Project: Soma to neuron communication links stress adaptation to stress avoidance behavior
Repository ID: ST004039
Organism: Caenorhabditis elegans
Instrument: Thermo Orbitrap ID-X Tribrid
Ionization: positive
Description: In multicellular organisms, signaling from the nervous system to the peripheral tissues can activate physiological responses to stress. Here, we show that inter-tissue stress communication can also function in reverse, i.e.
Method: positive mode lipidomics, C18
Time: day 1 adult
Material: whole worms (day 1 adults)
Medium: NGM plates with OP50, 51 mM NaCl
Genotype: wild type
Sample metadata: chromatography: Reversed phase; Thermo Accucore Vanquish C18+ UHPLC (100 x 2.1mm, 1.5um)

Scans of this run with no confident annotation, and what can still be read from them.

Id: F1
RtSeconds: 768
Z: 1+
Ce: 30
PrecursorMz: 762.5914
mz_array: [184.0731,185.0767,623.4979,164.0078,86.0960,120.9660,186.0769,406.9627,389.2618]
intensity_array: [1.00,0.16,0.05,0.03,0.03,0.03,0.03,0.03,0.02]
Likely the lipid PC 34:1 (C42H82NO8P, [M+H]+). What was isolated is the M+2 isotope of that ion.

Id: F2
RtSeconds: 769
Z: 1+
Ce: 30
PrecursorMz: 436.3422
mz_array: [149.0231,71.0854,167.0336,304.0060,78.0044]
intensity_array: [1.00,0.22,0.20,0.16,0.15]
Ion C26H46NO4+, likely [M+NH4]+ of C26H42O4; structure open. Class: Benzene and substituted derivatives.
Structure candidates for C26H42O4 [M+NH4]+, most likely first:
  Dinonyl phthalate, CCCCCCCCCOC(=O)c1ccccc1C(=O)OCCCCCCCCC 0.11
  Octyl decyl phthalate, CCCCCCCCCCOC(=O)c1ccccc1C(=O)OCCCCCCCC 0.05
  1-O-heptyl 2-O-undecyl benzene-1,2-dicarboxylate, CCCCCCCCCCCOC(=O)c1ccccc1C(=O)OCCCCCCC 0.04
  bis(2-ethylheptyl) benzene-1,2-dicarboxylate, CCCCCC(CC)COC(=O)c1ccccc1C(=O)OCC(CC)CCCCC 0.03
  none of these 0.77
Fragment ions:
  m/z 167.0336 C8H7O4+
  m/z 149.0231 C8H5O3+
  m/z 71.0854 C5H11+

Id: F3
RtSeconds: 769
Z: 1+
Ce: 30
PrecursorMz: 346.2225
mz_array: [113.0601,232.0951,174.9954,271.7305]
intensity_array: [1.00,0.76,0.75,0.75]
Ion formula probably C17H32NO6+. This scan alone may not settle the call.

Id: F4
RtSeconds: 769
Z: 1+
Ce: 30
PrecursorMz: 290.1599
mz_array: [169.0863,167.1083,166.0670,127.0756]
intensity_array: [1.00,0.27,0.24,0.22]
Ion C13H24NO6+, likely [M+NH4]+ of C13H20O6; structure open. This scan alone may not settle the call.
Fragment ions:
  m/z 169.0863 C9H13O3+
  m/z 127.0756 C7H11O2+

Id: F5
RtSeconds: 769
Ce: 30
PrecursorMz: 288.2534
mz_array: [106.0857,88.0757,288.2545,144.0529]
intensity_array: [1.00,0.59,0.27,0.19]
[M+H]+ of C16H33NO3; a weak lead is Lauryl diethanolamide, CCCCCCCCCCCC(=O)N(CCO)CCO or something close to it. Class: Fatty Acyls. The spectrum may be mixed.
Structure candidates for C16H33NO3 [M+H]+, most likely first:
  Lauryl diethanolamide, CCCCCCCCCCCC(=O)N(CCO)CCO 0.32
  none of these 0.68
Fragment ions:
  m/z 288.2545 C16H34NO3+ precursor
  m/z 106.0857 C4H12NO2+
  m/z 88.0757 C4H10NO+

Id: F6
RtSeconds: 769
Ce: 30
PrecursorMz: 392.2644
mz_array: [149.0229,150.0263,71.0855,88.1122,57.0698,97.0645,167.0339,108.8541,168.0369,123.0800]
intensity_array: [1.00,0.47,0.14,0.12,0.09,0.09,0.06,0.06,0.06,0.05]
Ion formula probably C19H38NO7+. Another ion of the same compound would help confirm this. The spectrum may be mixed.
Fragment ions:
  m/z 167.0339 C8H7O4+
  m/z 149.0229 C8H5O3+
  m/z 123.0800 C8H11O+
  m/z 97.0645 C6H9O+
  m/z 88.1122 C5H14N+
  m/z 71.0855 C5H11+
  m/z 57.0698 C4H9+

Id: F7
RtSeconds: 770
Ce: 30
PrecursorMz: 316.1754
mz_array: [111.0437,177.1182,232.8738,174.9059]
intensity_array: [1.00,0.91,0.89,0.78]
Ion formula probably C15H26NO6+. This scan alone may not settle the call. Much of the strong signal is not assigned to this ion. The spectrum may be mixed.

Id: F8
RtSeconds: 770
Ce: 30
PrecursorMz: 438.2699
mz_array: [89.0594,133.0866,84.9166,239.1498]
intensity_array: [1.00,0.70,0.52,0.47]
Ion formula probably C20H40NO9+. The call may need more than this one scan. The spectrum may be mixed.
Fragment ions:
  m/z 133.0866 C6H13O3+
  m/z 89.0594 C4H9O2+

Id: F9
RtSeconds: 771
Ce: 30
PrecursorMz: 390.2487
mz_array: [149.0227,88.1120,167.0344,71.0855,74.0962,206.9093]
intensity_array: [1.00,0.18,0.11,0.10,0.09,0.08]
Small ions: 149.0227 C8H5O3+, 88.1120 C5H14N+, 74.0962 C4H12N+, 71.0855 C5H11+. Often a marker: 149.0227 (phthalate); isomers are possible. Formula: undetermined. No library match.

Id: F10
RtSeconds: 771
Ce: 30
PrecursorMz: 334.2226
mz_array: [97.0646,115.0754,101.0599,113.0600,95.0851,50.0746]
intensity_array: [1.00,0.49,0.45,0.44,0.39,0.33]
Ion formula probably C16H32NO6+. The spectrum may be mixed.
Fragment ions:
  m/z 115.0754 C6H11O2+
  m/z 113.0600 C6H9O2+
  m/z 101.0599 C5H9O2+
  m/z 97.0646 C6H9O+
  m/z 95.0851 C7H11+

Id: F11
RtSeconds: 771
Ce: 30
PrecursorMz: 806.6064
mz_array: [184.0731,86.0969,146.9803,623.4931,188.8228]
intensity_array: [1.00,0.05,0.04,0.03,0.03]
Ion formula probably C47H85NO7P+.
Fragment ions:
  m/z 184.0731 C5H15NO4P+
  m/z 86.0969 C5H12N+

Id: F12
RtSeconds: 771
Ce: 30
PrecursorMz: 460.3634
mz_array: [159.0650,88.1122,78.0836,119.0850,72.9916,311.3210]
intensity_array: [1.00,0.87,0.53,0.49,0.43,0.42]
The ion is C25H50NO6+. This scan alone may not settle the call. The spectrum may be mixed.
Fragment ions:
  m/z 159.0650 C7H11O4+
  m/z 119.0850 C9H11+
  m/z 72.9916 C2HO3+

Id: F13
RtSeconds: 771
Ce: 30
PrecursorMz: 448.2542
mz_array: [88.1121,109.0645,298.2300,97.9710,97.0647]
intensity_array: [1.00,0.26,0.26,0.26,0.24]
Small ions: 109.0645 C7H9O+, 97.0647 C6H9O+, 88.1121 C5H14N+. Formula: undetermined. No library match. The spectrum may be mixed.

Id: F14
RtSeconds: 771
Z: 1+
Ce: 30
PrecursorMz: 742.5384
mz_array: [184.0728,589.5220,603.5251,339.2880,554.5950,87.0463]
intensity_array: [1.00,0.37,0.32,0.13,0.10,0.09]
Ion formula probably C41H77NO8P+. Class: Glycerophospholipids.
Fragment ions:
  m/z 339.2880 C21H39O3+
  m/z 184.0728 C5H15NO4P+

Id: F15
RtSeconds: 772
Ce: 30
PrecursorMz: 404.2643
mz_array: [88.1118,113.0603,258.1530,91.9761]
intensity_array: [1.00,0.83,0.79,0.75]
Ion formula probably C20H38NO7+. This scan alone may not settle the call.
Fragment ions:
  m/z 113.0603 C6H9O2+
  m/z 88.1118 C5H14N+

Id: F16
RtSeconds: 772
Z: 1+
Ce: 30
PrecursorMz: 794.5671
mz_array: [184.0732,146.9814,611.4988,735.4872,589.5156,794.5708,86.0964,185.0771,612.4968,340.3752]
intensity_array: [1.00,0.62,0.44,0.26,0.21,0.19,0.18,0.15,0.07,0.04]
Ion formula probably C43H82NNaO8P+. Class: Glycerophospholipids.
Fragment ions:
  m/z 794.5708 C43H82NNaO8P+ precursor
  m/z 612.4968 C32H71NO7P+
  m/z 589.5156 C36H70NaO4+
  m/z 146.9814 C2H5NaO4P+
  m/z 86.0964 C5H12N+

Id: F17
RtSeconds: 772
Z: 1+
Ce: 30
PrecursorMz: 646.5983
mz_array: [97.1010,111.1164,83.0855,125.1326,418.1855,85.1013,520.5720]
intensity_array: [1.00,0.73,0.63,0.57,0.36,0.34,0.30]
Ion formula probably C38H80NO6+. Another ion of the same compound would help confirm this.
Fragment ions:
  m/z 125.1326 C9H17+
  m/z 111.1164 C8H15+
  m/z 97.1010 C7H13+
  m/z 85.1013 C6H13+
  m/z 83.0855 C6H11+

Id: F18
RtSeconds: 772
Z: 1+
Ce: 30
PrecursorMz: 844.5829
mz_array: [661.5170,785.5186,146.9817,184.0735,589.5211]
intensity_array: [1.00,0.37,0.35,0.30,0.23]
Ion C47H84NNaO8P+, likely [M+Na]+ of C47H84NO8P; structure open. Class: Glycerophospholipids.
Fragment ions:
  m/z 589.5211 C41H67NO+•
  m/z 146.9817 C2H5NaO4P+

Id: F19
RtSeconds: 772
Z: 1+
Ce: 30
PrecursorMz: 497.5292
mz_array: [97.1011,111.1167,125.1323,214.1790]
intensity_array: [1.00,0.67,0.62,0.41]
Ion formula probably C33H69O2+.
Structure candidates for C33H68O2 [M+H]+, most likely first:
  6,8-Tritriacontanediol, CCCCCCCCCCCCCCCCCCCCCCCCCC(O)CC(O)CCCCC 0.27
  tritriacontane-1,2-diol, CCCCCCCCCCCCCCCCCCCCCCCCCCCCCCCC(O)CO 0.14
  8,10-Tritriacontanediol, CCCCCCCCCCCCCCCCCCCCCCCC(O)CC(O)CCCCCCC 0.05
  tritriacontane-1,1-diol, CCCCCCCCCCCCCCCCCCCCCCCCCCCCCCCCC(O)O 0.03
  none of these 0.51
Fragment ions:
  m/z 125.1323 C9H17+
  m/z 111.1167 C8H15+
  m/z 97.1011 C7H13+

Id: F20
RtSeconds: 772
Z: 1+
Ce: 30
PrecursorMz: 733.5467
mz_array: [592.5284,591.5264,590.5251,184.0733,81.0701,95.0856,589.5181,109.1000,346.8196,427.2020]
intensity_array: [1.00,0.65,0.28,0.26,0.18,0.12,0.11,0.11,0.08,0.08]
Ion formula probably C39H78N2O8P+. Another ion of the same compound would help confirm this.
Fragment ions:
  m/z 592.5284 C37H70NO4+
  m/z 590.5251 C34H73NO4P+
  m/z 589.5181 C38H69O4+
  m/z 184.0733 C5H15NO4P+
  m/z 109.1000 C8H13+
  m/z 95.0856 C7H11+
  m/z 81.0701 C6H9+

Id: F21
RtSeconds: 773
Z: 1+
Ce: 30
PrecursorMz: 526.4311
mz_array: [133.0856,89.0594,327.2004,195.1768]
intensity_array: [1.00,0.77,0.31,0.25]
Ion formula probably C27H60NO8+. Class: Organooxygen compounds.
Fragment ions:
  m/z 327.2004 C14H31O8+

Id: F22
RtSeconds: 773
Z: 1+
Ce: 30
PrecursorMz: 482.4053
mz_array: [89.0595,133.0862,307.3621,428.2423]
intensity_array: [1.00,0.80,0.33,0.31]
Ion C25H56NO7+, likely [M+NH4]+ of C25H52O7; structure open. This scan alone may not settle the call. The spectrum may be mixed.
Structure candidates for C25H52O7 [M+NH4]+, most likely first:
  CCCCCCCCCCCCCOCCOCCOCCOCCOCCOCCO 0.30
  CCCCCCCCCCCC(C)OCCOCCOCCOCCOCCOCCO (in silico) 0.04
  CC(C)CCCCCCCCCCOCCOCCOCCOCCOCCOCCO 0.03
  none of these 0.63

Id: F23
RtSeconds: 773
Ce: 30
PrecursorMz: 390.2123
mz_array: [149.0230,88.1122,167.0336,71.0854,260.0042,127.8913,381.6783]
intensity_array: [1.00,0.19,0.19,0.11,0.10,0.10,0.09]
Small ions: 88.1122 C5H14N+, 71.0854 C5H11+. Formula: undetermined. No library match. The spectrum may be mixed.

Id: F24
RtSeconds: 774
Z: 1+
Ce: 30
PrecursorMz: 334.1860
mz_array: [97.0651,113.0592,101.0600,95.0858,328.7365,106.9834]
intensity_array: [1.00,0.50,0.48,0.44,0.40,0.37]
The ion is C15H28NO7+. This scan alone may not settle the call.
Fragment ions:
  m/z 113.0592 C6H9O2+
  m/z 101.0600 C5H9O2+
  m/z 97.0651 C6H9O+
  m/z 95.0858 C7H11+

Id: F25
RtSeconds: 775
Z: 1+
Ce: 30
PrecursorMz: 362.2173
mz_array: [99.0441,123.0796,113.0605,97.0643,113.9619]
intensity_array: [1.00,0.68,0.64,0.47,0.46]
Ion formula probably C17H32NO7+.
Structure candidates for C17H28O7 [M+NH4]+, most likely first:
  [6-oxo-6-(2-prop-2-enoyloxyethoxy)hexyl] 6-hydroxyhexanoate, C=CC(=O)OCCOC(=O)CCCCCOC(=O)CCCCCO 0.18
  none of these 0.82
Fragment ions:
  m/z 123.0796 C8H11O+
  m/z 99.0441 C5H7O2+
  m/z 97.0643 C6H9O+

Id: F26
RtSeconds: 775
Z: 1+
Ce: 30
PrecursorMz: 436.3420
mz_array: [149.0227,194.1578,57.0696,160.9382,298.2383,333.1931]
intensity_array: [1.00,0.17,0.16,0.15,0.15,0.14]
Ion formula probably C26H46NO4+.
Structure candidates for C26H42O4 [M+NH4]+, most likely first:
  Dinonyl phthalate, CCCCCCCCCOC(=O)c1ccccc1C(=O)OCCCCCCCCC 0.08
  Octyl decyl phthalate, CCCCCCCCCCOC(=O)c1ccccc1C(=O)OCCCCCCCC 0.05
  bis(2-ethylheptyl) benzene-1,2-dicarboxylate, CCCCCC(CC)COC(=O)c1ccccc1C(=O)OCC(CC)CCCCC 0.04
  none of these 0.83
Fragment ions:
  m/z 149.0227 C8H5O3+
  m/z 57.0696 C4H9+

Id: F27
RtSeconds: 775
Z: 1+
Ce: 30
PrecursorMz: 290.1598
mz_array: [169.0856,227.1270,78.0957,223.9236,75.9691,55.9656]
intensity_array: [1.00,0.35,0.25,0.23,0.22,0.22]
The ion is C13H24NO6+. This scan alone may not settle the call.
Fragment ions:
  m/z 227.1270 C12H19O4+
  m/z 169.0856 C9H13O3+

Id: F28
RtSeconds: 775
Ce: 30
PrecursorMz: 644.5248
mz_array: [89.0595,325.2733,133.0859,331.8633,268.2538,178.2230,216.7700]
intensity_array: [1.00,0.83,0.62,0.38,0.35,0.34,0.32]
Ion formula probably C40H70NO5+.
Fragment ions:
  m/z 325.2733 C20H37O3+

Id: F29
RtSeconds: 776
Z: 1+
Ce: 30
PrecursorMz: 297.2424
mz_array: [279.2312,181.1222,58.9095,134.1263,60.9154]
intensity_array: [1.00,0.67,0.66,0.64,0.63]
Ion C18H33O3+, likely [M+H]+ of C18H32O3; structure open. Much of the strong signal is not assigned to this ion. The spectrum may be mixed.

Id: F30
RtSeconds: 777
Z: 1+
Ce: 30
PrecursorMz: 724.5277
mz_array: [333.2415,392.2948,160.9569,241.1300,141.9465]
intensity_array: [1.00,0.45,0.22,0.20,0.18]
Ion formula probably C41H75NO7P+. Class: Glycerophospholipids.
Fragment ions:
  m/z 392.2948 C27H38NO+
  m/z 333.2415 C21H33O3+
  m/z 241.1300 C12H19NO4+•

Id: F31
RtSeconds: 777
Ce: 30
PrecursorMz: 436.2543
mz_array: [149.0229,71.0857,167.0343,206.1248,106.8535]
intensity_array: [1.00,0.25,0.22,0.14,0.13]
Ion formula probably C20H38NO9+. Another ion of the same compound would help confirm this. The spectrum may be mixed.
Fragment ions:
  m/z 167.0343 C8H7O4+
  m/z 149.0229 C8H5O3+
  m/z 71.0857 C5H11+

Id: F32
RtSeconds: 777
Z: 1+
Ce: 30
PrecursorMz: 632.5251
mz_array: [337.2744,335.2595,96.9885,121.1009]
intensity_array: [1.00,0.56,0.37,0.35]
The ion is C39H70NO5+.

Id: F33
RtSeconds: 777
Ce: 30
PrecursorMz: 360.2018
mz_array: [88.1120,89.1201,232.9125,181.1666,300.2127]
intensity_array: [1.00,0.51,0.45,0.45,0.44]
Ion formula probably C17H30NO7+. Another ion of the same compound would help confirm this. Much of the strong signal is not assigned to this ion. The spectrum may be mixed.

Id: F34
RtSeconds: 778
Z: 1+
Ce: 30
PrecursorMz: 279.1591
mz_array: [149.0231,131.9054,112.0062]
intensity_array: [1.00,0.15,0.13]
Ion formula probably C16H23O4+.
Structure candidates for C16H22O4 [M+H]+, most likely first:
  Dibutyl phthalate, CCCCOC(=O)c1ccccc1C(=O)OCCCC 0.26
  Diisobutyl phthalate, CC(C)COC(=O)c1ccccc1C(=O)OCC(C)C 0.05
  Octyl hydrogen phthalate, CCCCCCCCOC(=O)c1ccccc1C(=O)O 0.04
  none of these 0.65
Fragment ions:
  m/z 149.0231 C8H5O3+
